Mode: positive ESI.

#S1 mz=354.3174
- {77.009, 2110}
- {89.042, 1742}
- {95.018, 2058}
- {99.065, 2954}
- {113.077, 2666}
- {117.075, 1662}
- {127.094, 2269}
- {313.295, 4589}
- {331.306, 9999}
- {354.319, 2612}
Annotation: Not annotated. Retention time: 265 s.

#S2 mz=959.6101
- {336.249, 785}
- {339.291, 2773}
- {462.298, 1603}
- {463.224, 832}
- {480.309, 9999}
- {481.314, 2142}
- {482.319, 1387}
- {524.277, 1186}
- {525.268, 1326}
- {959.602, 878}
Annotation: Tentatively the lipid LPE 18:1 (C23H46NO7P, [2M+H]+). This ion alone may not settle the call. Estimated probability 0.58. Retention time: 266 s.

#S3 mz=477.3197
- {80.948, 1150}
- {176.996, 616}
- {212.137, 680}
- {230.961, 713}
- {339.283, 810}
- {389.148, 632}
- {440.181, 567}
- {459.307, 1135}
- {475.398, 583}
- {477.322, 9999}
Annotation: Precursor loses H2O to 459.307. Retention time: 272 s.

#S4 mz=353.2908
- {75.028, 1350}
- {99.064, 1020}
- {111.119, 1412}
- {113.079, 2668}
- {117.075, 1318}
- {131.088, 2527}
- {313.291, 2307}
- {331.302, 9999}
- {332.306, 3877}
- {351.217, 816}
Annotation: Small ions: 111.119 C8H15+. Retention time: 274 s.

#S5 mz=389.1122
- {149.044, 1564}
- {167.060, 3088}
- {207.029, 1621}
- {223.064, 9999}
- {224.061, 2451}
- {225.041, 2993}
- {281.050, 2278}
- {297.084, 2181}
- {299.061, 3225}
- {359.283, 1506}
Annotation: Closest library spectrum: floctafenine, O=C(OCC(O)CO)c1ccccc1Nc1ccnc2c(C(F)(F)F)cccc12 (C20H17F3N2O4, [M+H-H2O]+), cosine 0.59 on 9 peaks; too weak to name it. Retention time: 283 s.

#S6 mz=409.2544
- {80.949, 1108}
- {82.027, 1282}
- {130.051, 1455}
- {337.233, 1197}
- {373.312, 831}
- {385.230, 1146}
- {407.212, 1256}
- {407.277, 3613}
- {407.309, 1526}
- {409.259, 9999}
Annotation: Not annotated. Retention time: 285 s.

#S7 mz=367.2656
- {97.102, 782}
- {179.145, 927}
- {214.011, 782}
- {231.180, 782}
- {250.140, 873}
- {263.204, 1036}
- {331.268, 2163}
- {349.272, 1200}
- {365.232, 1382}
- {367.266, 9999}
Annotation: Small ions: 97.102 C7H13+. Retention time: 290 s.

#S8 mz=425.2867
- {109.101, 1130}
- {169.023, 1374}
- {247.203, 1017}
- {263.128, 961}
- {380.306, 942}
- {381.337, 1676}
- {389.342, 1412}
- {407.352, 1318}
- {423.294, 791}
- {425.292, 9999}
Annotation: Small ions: 169.023 C6H5N2O4+. Retention time: 297 s.

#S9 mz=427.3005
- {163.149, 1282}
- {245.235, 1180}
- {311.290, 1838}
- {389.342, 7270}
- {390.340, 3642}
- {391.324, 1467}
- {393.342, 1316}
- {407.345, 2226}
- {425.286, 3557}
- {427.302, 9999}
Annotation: Precursor loses HCl to 391.324. Retention time: 302 s.

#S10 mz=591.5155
- {243.211, 2136} C18H27+
- {339.235, 1260} C23H31O2+
- {573.504, 9999} C41H65O+
- {574.514, 5458}
- {575.512, 1642}
- {588.548, 2098}
- {589.448, 1506}
- {589.488, 1482}
- {589.557, 1470}
- {591.517, 8310} C41H67O2+ precursor
Annotation: Ion formula probably C41H67O2+. Estimated probability 0.55. Retention time: 304 s.

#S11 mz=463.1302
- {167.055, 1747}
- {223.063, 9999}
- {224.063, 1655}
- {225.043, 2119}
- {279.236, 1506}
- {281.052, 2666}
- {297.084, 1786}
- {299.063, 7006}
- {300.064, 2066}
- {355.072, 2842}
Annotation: No confident match or formula. Retention time: 306 s.

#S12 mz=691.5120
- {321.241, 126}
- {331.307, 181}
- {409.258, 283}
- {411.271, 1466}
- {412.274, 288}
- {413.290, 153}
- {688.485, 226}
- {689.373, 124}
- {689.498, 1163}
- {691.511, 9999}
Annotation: Tentative formulas, best first: C36H71N2O10+ (72% of fragment height). Retention time: 338 s.

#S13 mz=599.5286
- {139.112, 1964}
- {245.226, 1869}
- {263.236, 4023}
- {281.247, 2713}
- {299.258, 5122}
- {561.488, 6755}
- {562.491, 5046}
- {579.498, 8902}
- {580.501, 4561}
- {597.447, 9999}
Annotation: Unknown. Retention time: 363 s.

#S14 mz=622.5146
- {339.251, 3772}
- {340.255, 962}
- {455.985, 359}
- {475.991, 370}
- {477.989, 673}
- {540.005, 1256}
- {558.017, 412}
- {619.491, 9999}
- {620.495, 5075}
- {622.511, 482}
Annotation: Tentative formulas, best first: C34H73NO6P+ (55% of fragment height). Retention time: 367 s.

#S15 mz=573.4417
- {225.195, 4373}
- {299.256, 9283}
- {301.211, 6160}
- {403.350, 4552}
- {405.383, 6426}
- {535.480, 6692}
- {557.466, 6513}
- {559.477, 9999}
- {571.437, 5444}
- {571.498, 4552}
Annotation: Unassigned. Retention time: 376 s.

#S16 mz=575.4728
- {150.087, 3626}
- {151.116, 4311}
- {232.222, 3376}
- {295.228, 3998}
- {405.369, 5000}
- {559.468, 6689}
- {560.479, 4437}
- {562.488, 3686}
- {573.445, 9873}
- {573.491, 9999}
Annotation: Unknown. Retention time: 376 s.

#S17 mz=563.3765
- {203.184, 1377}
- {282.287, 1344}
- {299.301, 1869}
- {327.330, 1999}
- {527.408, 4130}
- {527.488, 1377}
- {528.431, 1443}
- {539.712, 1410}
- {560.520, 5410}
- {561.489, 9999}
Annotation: Unassigned. Retention time: 396 s.

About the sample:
Species: Homo sapiens
Mass spectrometer: maXis
Preparation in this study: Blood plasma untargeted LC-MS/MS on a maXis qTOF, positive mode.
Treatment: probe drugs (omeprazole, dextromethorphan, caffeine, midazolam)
Method: LC-MS/MS positive mode maXis
Time: 060 min after dosing
Clinical group: before antibiotics
Material: blood plasma
Title: INN - Drug Metabolism Blood
MassIVE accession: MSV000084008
